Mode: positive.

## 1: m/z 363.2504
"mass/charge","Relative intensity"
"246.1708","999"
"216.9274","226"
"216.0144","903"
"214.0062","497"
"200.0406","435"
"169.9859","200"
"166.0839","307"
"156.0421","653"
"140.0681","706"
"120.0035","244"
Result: No formula scored well. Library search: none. tR 0.8 min.

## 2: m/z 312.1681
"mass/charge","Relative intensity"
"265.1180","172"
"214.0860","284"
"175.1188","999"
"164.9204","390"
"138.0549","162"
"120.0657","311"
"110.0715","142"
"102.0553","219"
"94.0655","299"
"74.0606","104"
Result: Low-mass fragments fit 120.0657 C4H10NO3+, 110.0715 C5H8N3+, 102.0553 C4H8NO2+, 94.0655 C6H8N+, 74.0606 C3H8NO+. No formula scored well. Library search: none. tR 0.9 min.

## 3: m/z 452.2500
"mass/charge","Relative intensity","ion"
"452.2508","312","precursor"
"381.2133","197","C18H29N4O5+"
"294.1810","451",""
"147.1126","658","C6H15N2O2+"
"130.0863","220","C6H12NO2+"
"129.1023","814","C6H13N2O+"
"120.0809","999","C8H10N+"
"86.0968","264","C5H12N+"
"84.0813","421","C5H10N+"
"70.0657","345","C4H8N+"
Result: C21H34N5O6+; most likely C21H33N5O6 as [M+H]+. No structure assigned. Likely class: Polypeptides. Estimated probability 0.90. tR 1.0 min.
Candidates for C21H33N5O6 [M+H]+, with the chance of each: CC(N)C(=O)NC(CO)C(=O)NC(Cc1ccccc1)C(=O)NC(CCCCN)C(=O)O (in silico): 15%; CC(NC(=O)C(N)CO)C(=O)NC(Cc1ccccc1)C(=O)NC(CCCCN)C(=O)O (in silico): 3%; something else: 82%

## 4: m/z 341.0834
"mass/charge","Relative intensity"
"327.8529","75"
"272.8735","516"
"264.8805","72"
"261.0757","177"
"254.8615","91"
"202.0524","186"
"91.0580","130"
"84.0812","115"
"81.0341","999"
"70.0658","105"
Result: Low-mass fragments fit 84.0812 C5H10N+, 81.0341 C5H5O+, 70.0658 C4H8N+. No formula scored well. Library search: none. tR 1.6 min.

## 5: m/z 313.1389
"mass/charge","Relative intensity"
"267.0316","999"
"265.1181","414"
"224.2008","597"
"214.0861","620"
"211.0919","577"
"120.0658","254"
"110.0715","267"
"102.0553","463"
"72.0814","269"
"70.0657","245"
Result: Tentative composition C14H21N2O6+. This spectrum alone may not be enough to confirm it. tR 1.2 min.

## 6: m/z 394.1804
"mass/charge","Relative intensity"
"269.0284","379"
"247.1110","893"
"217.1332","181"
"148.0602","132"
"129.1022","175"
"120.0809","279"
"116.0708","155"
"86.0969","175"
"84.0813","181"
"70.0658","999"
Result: Low-mass fragments fit 129.1022 C6H13N2O+, 120.0809 C8H10N+, 116.0708 C5H10NO2+, 86.0969 C5H12N+, 84.0813 C5H10N+, 70.0658 C4H8N+. No formula scored well. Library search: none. tR 0.9 min.

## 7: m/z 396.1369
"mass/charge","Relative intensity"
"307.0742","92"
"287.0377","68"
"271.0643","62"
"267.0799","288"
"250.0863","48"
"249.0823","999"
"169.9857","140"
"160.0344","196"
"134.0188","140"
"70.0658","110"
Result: Low-mass fragments fit 70.0658 C4H8N+. Formula candidates: C21H22N3O3S+ (score 0.09, explains 73%). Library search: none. tR 0.9 min.

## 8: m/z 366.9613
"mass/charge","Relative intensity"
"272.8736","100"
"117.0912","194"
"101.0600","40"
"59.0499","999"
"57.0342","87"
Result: Low-mass fragments fit 117.0912 C6H13O2+, 57.0342 C3H5O+. No formula scored well. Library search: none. tR 0.3 min.

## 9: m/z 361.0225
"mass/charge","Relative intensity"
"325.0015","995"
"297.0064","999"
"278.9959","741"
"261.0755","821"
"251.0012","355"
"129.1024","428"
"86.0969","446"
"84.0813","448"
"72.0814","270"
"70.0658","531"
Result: Losses from the precursor: 2 H2O to 325.0015, CH2O2 + H2O to 297.0064. Low-mass fragments fit 129.1024 C6H13N2O+, 86.0969 C5H12N+, 84.0813 C5H10N+, 72.0814 C4H10N+, 70.0658 C4H8N+. No formula scored well. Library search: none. tR 1.0 min.

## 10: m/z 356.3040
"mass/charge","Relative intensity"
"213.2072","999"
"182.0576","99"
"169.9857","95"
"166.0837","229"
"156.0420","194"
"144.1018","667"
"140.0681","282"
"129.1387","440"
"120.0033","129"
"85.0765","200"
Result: Low-mass fragments fit 129.1387 C7H17N2+, 85.0765 C4H9N2+. No formula scored well. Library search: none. tR 0.8 min.

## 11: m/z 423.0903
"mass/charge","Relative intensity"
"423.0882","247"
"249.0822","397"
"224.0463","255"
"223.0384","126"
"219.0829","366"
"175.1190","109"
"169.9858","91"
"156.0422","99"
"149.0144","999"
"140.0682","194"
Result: No formula scored well. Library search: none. tR 0.8 min.

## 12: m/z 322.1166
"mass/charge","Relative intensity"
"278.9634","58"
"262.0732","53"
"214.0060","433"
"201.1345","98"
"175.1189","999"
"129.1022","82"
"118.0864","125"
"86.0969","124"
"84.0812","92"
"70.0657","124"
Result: Low-mass fragments fit 129.1022 C6H13N2O+, 118.0864 C5H12NO2+, 86.0969 C5H12N+, 84.0812 C5H10N+, 70.0657 C4H8N+. No formula scored well. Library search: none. tR 0.9 min.

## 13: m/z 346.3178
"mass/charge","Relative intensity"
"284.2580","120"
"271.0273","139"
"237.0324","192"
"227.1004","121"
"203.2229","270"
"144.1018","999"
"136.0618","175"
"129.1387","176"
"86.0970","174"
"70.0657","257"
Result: Low-mass fragments fit 136.0618 C5H6N5+, 129.1387 C7H17N2+, 86.0970 C5H12N+, 70.0657 C4H8N+. Formula candidates: C17H40N5O2+ (score 0.09, explains 60%). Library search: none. tR 1.0 min.

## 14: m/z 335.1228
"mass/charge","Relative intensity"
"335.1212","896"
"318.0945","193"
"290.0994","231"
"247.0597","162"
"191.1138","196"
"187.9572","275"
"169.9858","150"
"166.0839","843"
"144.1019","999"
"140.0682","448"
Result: Low-mass fragments fit 144.1019 C7H14NO2+. No formula scored well. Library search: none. tR 0.8 min.

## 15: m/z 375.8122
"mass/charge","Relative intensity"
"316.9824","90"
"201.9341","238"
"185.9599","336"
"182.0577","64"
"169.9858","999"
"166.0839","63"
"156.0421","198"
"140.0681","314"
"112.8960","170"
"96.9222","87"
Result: Reads as inorganic or metal-containing ion. Estimated probability 0.80. tR 0.7 min.

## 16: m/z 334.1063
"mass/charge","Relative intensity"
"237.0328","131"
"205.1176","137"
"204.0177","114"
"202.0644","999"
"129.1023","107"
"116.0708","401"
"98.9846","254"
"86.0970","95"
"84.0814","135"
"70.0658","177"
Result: Losses from the precursor: C5H8O4 to 202.0644. Low-mass fragments fit 129.1023 C6H13N2O+, 116.0708 C5H10NO2+, 86.0970 C5H12N+, 84.0814 C5H10N+, 70.0658 C4H8N+. No formula scored well. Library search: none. tR 1.2 min.

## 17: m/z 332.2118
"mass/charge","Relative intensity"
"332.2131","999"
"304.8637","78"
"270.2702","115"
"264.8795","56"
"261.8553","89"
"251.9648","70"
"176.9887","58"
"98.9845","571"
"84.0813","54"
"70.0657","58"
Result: Low-mass fragments fit 84.0813 C5H10N+, 70.0657 C4H8N+. No formula scored well. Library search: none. tR 1.7 min.

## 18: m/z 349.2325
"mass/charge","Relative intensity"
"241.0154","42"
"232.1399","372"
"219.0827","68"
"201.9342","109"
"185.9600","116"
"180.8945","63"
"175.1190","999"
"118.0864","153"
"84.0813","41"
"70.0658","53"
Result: Possibly a dimer of the ion at 175.1190. Low-mass fragments fit 118.0864 C5H12NO2+, 70.0658 C4H8N+. No formula scored well. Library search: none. tR 0.8 min.

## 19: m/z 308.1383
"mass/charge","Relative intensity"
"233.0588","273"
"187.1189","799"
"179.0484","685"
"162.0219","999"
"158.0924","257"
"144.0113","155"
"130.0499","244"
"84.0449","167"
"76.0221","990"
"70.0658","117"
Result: Low-mass fragments fit 158.0924 C6H12N3O2+, 130.0499 C5H8NO3+, 84.0449 C4H6NO+, 70.0658 C4H8N+. No formula scored well. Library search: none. tR 1.6 min.

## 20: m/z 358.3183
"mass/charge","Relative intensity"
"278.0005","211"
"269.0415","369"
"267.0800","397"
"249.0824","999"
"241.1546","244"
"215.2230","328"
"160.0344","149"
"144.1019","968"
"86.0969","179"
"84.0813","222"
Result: Low-mass fragments fit 86.0969 C5H12N+, 84.0813 C5H10N+. No formula scored well. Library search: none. tR 0.9 min.

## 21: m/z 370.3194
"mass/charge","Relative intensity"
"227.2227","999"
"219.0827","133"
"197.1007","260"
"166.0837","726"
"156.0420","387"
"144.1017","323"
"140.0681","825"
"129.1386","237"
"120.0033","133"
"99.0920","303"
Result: Low-mass fragments fit 129.1386 C7H17N2+, 99.0920 C5H11N2+. No formula scored well. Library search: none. tR 0.8 min.

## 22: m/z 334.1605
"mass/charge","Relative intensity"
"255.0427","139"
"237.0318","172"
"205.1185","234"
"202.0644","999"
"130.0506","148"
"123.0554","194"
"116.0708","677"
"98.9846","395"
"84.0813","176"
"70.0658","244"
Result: Ion formula C13H24N3O7+; adduct and structure open. This scan alone may not settle the call. tR 1.6 min.

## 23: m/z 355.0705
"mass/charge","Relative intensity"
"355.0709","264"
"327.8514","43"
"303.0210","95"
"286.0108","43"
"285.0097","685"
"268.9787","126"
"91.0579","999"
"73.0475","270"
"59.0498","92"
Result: Reads as siloxane background ion. Estimated probability 0.95. tR 0.0 min.

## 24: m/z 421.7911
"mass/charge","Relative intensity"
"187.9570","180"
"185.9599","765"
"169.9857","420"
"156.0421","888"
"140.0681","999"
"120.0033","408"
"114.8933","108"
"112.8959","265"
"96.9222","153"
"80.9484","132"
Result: Reads as inorganic or metal-containing ion. Estimated probability 0.80. tR 0.7 min.

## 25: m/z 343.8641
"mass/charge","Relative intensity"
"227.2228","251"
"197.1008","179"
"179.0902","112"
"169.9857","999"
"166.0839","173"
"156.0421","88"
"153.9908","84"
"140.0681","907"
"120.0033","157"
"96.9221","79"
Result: No formula scored well. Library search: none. tR 0.7 min.

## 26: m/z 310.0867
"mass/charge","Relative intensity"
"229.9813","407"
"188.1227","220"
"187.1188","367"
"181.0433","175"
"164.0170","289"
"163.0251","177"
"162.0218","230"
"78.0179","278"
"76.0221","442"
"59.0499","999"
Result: No formula scored well. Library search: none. tR 1.7 min.

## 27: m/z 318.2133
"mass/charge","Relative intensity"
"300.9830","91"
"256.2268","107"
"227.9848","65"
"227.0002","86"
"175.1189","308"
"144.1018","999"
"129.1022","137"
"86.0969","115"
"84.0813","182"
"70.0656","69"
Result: Low-mass fragments fit 129.1022 C6H13N2O+, 86.0969 C5H12N+, 84.0813 C5H10N+, 70.0656 C4H8N+. No formula scored well. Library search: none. tR 1.2 min.

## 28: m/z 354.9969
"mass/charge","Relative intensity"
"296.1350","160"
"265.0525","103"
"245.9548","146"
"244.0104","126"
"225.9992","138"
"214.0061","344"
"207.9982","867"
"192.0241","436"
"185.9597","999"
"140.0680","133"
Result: Likely iron adduct ion: FeC13H12N2O5Na+. Estimated probability 0.55. tR 0.8 min.

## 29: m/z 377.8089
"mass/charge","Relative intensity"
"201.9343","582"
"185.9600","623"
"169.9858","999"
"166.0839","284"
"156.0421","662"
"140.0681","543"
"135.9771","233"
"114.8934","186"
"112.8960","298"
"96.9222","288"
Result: Reads as inorganic or metal-containing ion. Estimated probability 0.80. tR 0.7 min.

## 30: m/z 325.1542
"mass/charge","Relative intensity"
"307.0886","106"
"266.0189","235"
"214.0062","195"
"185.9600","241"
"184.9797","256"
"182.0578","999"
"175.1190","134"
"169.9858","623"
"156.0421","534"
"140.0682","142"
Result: Tentative composition C19H21N2O3+. Much of the strong signal is not assigned to this ion. tR 0.8 min.

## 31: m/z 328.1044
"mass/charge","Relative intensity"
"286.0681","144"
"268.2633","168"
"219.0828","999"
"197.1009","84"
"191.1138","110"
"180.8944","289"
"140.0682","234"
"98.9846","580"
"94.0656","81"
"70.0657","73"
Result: Low-mass fragments fit 94.0656 C6H8N+, 70.0657 C4H8N+. No formula scored well. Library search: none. tR 0.8 min.

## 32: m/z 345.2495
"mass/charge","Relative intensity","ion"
"345.2503","999","precursor"
"284.2581","691",""
"245.0975","271",""
"229.9811","200",""
"144.1017","218","C7H14NO2+"
"143.0815","319","C6H11N2O2+"
"86.0969","225","C5H12N+"
"84.0812","230","C5H10N+"
"82.0656","214","C5H8N+"
"70.0657","280","C4H8N+"
Result: Tentative composition C16H33N4O4+. This spectrum alone may not be enough to confirm it. Estimated probability 0.59. tR 1.1 min.
Candidates for C16H32N4O4 [M+H]+, with the chance of each: valylvalyllysine, CC(C)C(N)C(=O)NC(C(=O)NC(CCCCN)C(=O)O)C(C)C: 35%; something else: 65%

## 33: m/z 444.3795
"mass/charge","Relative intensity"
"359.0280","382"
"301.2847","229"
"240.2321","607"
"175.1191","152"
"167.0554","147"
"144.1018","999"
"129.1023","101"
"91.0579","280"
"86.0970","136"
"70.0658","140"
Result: Low-mass fragments fit 129.1023 C6H13N2O+, 86.0970 C5H12N+, 70.0658 C4H8N+. No formula scored well. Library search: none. tR 1.2 min.

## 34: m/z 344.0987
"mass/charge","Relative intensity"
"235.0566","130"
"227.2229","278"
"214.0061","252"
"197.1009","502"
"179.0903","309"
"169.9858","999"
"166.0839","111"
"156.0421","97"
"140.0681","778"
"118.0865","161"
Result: Low-mass fragments fit 118.0865 C5H12NO2+. No formula scored well. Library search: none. tR 0.8 min.

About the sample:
Species: Vulcanidas insolatus
Mass spectrometer: Q Exactive
Preparation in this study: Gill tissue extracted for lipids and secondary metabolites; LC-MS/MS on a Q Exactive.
Material: gill tissue
Study: Bathymodiolus comp
MassIVE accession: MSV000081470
